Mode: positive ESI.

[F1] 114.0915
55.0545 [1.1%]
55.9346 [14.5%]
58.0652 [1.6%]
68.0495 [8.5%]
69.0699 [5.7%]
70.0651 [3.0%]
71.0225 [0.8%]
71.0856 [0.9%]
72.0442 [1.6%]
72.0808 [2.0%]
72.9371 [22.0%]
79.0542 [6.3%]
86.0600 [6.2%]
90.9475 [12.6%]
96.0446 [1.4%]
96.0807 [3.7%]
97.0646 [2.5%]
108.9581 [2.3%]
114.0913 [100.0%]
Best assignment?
C6H12NO+; most likely C6H11NO as [M+H]+. No structure assigned. It comes off at 2.8 min.

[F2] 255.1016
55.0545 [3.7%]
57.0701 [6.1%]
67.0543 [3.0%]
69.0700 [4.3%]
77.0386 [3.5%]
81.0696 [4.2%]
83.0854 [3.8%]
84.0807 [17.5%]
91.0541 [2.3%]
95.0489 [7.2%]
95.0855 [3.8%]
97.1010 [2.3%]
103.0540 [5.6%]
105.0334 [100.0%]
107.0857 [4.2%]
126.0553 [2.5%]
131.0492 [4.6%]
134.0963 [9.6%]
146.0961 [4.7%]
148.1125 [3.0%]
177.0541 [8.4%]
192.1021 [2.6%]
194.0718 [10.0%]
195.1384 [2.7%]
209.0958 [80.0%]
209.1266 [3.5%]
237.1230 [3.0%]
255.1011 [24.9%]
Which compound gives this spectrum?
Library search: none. No formula scored well. Mass differences fit CH2O2 to 209.0958. By mass alone: 134.0963 C9H12N+, 103.0540 C8H7+, 84.0807 C5H10N+, 57.0701 C4H9+. It comes off at 2.8 min.

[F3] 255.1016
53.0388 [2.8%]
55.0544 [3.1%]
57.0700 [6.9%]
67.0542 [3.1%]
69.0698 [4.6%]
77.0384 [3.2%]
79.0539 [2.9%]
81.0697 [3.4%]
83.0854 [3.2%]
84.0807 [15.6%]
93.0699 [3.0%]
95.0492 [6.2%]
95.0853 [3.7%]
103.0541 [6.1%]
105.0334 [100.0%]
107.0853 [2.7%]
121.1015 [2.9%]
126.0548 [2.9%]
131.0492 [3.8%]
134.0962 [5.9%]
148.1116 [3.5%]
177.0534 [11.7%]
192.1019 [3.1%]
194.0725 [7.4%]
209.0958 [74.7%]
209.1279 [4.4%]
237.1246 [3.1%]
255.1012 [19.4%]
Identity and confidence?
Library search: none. No formula scored well. Mass differences fit CH2O2 to 209.0958, C6H6 to 177.0534. By mass alone: 134.0962 C9H12N+, 103.0541 C8H7+, 95.0492 C6H7O+, 84.0807 C5H10N+, 57.0700 C4H9+. It comes off at 2.8 min.

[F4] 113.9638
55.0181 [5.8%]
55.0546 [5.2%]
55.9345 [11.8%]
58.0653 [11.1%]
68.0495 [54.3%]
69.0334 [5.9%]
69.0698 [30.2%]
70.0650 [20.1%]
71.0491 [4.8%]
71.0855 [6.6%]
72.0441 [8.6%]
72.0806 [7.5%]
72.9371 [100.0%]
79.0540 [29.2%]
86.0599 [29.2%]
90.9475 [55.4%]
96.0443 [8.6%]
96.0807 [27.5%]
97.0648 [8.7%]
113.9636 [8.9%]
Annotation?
Likely iron adduct ion: FeC2H4NO+. It comes off at 2.8 min.

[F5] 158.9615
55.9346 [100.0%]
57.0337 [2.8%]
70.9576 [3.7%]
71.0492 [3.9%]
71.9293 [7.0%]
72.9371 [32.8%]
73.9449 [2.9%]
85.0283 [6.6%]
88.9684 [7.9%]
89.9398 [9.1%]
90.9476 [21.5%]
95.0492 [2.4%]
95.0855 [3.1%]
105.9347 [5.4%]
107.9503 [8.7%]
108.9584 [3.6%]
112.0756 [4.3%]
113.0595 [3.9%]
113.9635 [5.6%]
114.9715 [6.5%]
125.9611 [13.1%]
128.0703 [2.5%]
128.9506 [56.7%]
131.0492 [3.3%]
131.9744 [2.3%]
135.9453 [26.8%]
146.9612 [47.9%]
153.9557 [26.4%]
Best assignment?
Likely inorganic or metal-containing ion. It comes off at 2.8 min.

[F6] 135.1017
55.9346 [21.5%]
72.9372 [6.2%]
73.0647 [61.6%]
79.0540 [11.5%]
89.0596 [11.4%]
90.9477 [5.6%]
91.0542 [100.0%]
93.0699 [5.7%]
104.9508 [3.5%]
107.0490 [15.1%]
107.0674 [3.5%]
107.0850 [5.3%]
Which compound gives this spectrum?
Ion formula C6H15O3+; adduct and structure open. Much of the strong signal is not assigned to this ion. It comes off at 2.8 min.

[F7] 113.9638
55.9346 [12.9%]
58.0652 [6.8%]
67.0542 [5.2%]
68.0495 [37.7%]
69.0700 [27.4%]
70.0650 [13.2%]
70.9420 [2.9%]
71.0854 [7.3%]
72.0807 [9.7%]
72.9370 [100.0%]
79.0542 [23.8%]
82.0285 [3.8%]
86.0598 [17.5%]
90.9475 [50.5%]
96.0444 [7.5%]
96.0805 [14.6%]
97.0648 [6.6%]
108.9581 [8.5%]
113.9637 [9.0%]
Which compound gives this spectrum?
Likely iron adduct ion: FeC2H4NO+. It comes off at 2.8 min.

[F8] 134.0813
55.9346 [12.1%]
56.0497 [12.3%] = C3H6N+ (loss of C2H6O3)
57.0337 [27.7%] = C3H5O+ (loss of C2H7NO2)
61.0108 [5.2%]
64.0884 [3.9%]
74.9374 [6.8%]
79.0541 [7.1%]
86.0599 [19.6%] = C4H8NO+ (loss of CH4O2)
92.9481 [4.7%]
104.0705 [12.6%] = C4H10NO2+ (loss of CH2O)
106.0651 [44.8%]
115.9639 [5.5%]
116.0706 [25.5%] = C5H10NO2+ (loss of H2O)
134.0811 [100.0%] = C5H12NO3+ precursor
Best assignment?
C5H12NO3+; most likely C5H11NO3 as [M+H]+. No structure assigned. This scan alone may not settle the call. It comes off at 2.8 min.
Candidates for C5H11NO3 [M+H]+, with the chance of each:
- [4-(hydroxymethyl)-1,3-oxazolidin-4-yl]methanol, OCC1(CO)COCN1 (31%)
- 6-amino-1,3-dioxepan-5-ol, NC1COCOCC1O (3%)
- other (66%)

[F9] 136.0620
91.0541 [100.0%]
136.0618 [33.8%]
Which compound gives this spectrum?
Best ion formula, uncertain: C5H6N5+. Much of the strong signal is not assigned to this ion. It comes off at 2.8 min.

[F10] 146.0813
56.0497 [6.6%] = C3H6N+ (loss of C3H6O3)
57.0337 [14.3%] = C3H5O+ (loss of C3H7NO2)
68.0491 [4.2%] = C4H6N+ (loss of C2H6O3)
72.0445 [3.1%] = C3H6NO+ (loss of C3H6O2)
72.0806 [2.9%] = C4H10N+ (loss of C2H2O3)
86.0599 [7.6%] = C4H8NO+ (loss of C2H4O2)
86.0963 [3.5%]
100.0755 [11.1%] = C5H10NO+ (loss of CH2O2)
100.1122 [3.4%]
118.0650 [18.4%]
118.9673 [4.0%]
123.9646 [5.8%]
128.0497 [4.3%]
128.0701 [3.6%] = C6H10NO2+ (loss of H2O)
146.0810 [100.0%] = C6H12NO3+ precursor
Annotation?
C6H12NO3+; most likely C6H11NO3 as [M+H]+. No structure assigned. It comes off at 2.8 min.

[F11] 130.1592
53.0024 [1.4%]
56.0497 [1.3%]
57.0701 [6.4%] = C4H9+ (loss of C4H11N)
67.0542 [2.1%]
70.0649 [1.6%]
70.9420 [1.2%]
71.0490 [2.3%]
71.9292 [3.8%]
72.0809 [1.3%]
72.9370 [2.0%]
74.0237 [1.7%]
74.0964 [10.9%] = C4H12N+ (loss of C4H8)
84.0443 [16.8%]
84.0806 [12.1%]
85.0647 [2.3%]
86.0963 [2.0%]
88.0757 [2.3%]
88.1120 [55.2%] = C5H14N+ (loss of C3H6)
89.9398 [5.6%]
90.9477 [1.2%]
102.0911 [2.4%]
107.9502 [4.7%]
112.0759 [3.2%]
125.9606 [3.4%]
130.1590 [100.0%] = C8H20N+ precursor
What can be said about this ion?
Best ion formula, uncertain: C8H20N+. Class: Organonitrogen compounds. It comes off at 2.8 min.

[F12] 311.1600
60.0445 [4.0%] = C2H6NO+
67.0541 [5.3%] = C5H7+
69.0700 [2.3%] = C5H9+
70.0651 [2.7%] = C4H8N+
72.0441 [2.2%] = C3H6NO+
74.0236 [1.7%]
77.0464 [1.5%]
84.0807 [47.5%] = C5H10N+
85.0648 [6.2%] = C5H9O+
86.0962 [6.8%] = C5H12N+
102.0915 [1.7%]
110.0958 [2.3%] = C7H12N+
120.0443 [1.7%]
125.0470 [9.3%] = C6H7NO2+•
126.0909 [3.6%] = C7H12NO+
130.0865 [12.6%] = C6H12NO2+
131.9879 [1.5%]
140.0706 [31.0%] = C7H10NO2+
202.0857 [3.4%] = C12H12NO2+
224.1281 [1.8%]
269.1483 [4.8%] = C13H21N2O4+ (loss of C2H2O)
311.1595 [100.0%] = C15H23N2O5+ precursor
Which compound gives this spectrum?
C15H23N2O5+; most likely C15H22N2O5 as [M+H]+. No structure assigned. Class: Carboxylic acids and derivatives. It comes off at 2.8 min.

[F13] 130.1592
57.0700 [7.2%] = C4H9+ (loss of C4H11N)
67.0542 [1.3%]
70.0652 [1.3%]
71.9292 [2.2%]
72.0808 [1.0%]
74.0234 [1.4%]
74.0964 [7.4%] = C4H12N+ (loss of C4H8)
84.0443 [12.8%]
84.0807 [7.6%]
86.0962 [2.4%] = C5H12N+ (loss of C3H8)
88.0753 [1.7%]
88.1120 [50.3%] = C5H14N+ (loss of C3H6)
89.9397 [2.6%]
97.0076 [1.1%]
99.0433 [1.0%]
102.0910 [1.4%]
107.9503 [3.1%]
112.0758 [1.4%]
125.9609 [2.1%]
130.1590 [100.0%] = C8H20N+ precursor
Best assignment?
Best ion formula, uncertain: C8H20N+. It comes off at 2.8 min.

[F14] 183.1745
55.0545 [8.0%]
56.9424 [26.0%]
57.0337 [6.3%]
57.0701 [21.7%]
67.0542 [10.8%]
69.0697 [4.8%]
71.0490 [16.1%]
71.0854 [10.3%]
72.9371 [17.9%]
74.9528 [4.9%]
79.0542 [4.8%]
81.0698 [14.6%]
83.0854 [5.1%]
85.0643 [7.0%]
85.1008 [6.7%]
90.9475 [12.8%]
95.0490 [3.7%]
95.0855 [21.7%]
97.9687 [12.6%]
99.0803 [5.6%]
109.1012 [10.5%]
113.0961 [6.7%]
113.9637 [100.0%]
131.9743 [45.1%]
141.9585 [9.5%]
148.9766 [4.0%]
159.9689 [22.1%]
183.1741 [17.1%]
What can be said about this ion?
C12H23O+; most likely C12H22O as [M+H]+. No structure assigned. Much of the strong signal is not assigned to this ion. It comes off at 2.8 min.

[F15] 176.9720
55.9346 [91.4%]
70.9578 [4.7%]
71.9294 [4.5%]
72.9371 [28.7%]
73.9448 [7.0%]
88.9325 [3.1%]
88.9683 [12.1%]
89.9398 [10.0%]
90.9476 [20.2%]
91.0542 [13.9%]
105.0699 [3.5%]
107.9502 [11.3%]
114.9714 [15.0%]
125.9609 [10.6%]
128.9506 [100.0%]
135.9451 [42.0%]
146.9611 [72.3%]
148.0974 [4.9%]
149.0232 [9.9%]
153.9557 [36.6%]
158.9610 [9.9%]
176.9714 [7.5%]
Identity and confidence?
Likely inorganic or metal-containing ion. It comes off at 2.8 min.

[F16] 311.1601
56.0496 [2.0%] = C3H6N+
56.9153 [1.1%]
60.0443 [4.1%] = C2H6NO+
67.0542 [4.0%] = C5H7+
69.0698 [3.4%] = C5H9+
70.0650 [1.6%]
72.0442 [2.5%] = C3H6NO+
74.0236 [1.6%]
84.0807 [48.1%] = C5H10N+
85.0648 [5.4%] = C5H9O+
86.0963 [11.0%] = C5H12N+
94.9755 [1.2%]
95.0490 [1.3%]
110.0964 [2.5%] = C7H12N+
117.0547 [1.2%]
125.0465 [7.9%] = C6H7NO2+•
126.0911 [4.7%] = C7H12NO+
128.1070 [1.8%]
130.0862 [11.7%] = C6H12NO2+
140.0705 [32.3%] = C7H10NO2+
142.8987 [1.3%]
154.0857 [3.6%] = C8H12NO2+
172.0968 [2.3%] = C8H14NO3+
202.0861 [2.7%] = C12H12NO2+
224.1271 [3.4%] = C12H18NO3+ (loss of C3H5NO2)
269.1486 [4.1%] = C13H21N2O4+ (loss of C2H2O)
311.1595 [100.0%] = C15H23N2O5+ precursor
What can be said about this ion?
C15H23N2O5+; most likely C15H22N2O5 as [M+H]+. No structure assigned. Class: Carboxylic acids and derivatives. It comes off at 2.8 min.

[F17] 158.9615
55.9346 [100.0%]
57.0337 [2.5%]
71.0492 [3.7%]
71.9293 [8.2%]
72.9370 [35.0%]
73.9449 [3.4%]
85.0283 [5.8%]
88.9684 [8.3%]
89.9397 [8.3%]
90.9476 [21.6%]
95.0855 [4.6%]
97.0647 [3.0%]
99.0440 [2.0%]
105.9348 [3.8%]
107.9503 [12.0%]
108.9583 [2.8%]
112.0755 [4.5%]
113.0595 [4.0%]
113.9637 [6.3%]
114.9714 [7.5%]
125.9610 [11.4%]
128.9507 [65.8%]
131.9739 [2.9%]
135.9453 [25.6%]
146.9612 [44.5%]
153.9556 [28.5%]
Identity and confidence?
Likely inorganic or metal-containing ion. It comes off at 2.8 min.

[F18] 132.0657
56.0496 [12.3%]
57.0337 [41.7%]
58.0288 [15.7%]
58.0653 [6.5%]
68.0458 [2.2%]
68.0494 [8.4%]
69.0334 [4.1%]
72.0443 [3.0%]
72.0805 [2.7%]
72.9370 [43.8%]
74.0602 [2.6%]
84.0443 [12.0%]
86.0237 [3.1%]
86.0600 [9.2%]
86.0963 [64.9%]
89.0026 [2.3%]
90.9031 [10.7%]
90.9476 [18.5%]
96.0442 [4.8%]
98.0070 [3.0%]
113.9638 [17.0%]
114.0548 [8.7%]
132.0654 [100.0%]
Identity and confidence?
C5H10NO3+; most likely C5H9NO3 as [M+H]+. No structure assigned. It comes off at 2.8 min.

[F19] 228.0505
50.9935 [8.2%]
55.0543 [15.2%] = C4H7+
55.9345 [11.1%]
57.0701 [11.7%]
67.0544 [11.9%] = C5H7+
70.0650 [10.9%]
74.0237 [8.6%] = C2H4NO2+
84.0444 [29.8%] = C4H6NO+
87.0265 [12.6%]
96.0444 [15.9%] = C5H6NO+
111.0440 [17.6%] = C6H7O2+
114.0556 [9.9%] = C5H8NO2+
126.0552 [13.4%] = C6H8NO2+
127.0386 [11.5%] = C6H7O3+
133.0318 [37.1%]
138.0550 [21.1%] = C7H8NO2+ (loss of C2H2O4)
139.0389 [81.2%] = C7H7O3+ (loss of C2H3NO3)
154.0497 [27.0%] = C7H8NO3+ (loss of C2H2O3)
156.0644 [10.8%]
182.0441 [32.3%] = C8H8NO4+ (loss of CH2O2)
182.0788 [16.6%]
182.0927 [26.1%]
210.0754 [17.1%]
228.0500 [100.0%] = C9H10NO6+ precursor
Identity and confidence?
Ion formula C9H10NO6+; adduct and structure open. This scan alone may not settle the call. It comes off at 2.8 min.
Candidates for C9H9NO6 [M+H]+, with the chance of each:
- Stizolobic acid, NC(Cc1cc(C(=O)O)oc(=O)c1)C(=O)O (16%)
- methyl 5-nitro-4H-1,3-benzodioxole-5-carboxylate, COC(=O)C1([N+](=O)[O-])C=CC2=C(C1)OCO2 (15%)
- 3,8,10-trioxa-1-azabicyclo[7.3.1]tridec-5-ene-2,4,7-trione, O=C1C=CC(=O)OC2CN(CCO2)C(=O)O1 (5%)
- other (64%)

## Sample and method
Source: Mus musculus
Acquired on: Q Exactive
Strain: C57BL/6J
Method: Q Exactive
Material: feces
Dataset: Hyperglycemic Gut Antibiotic Resilience
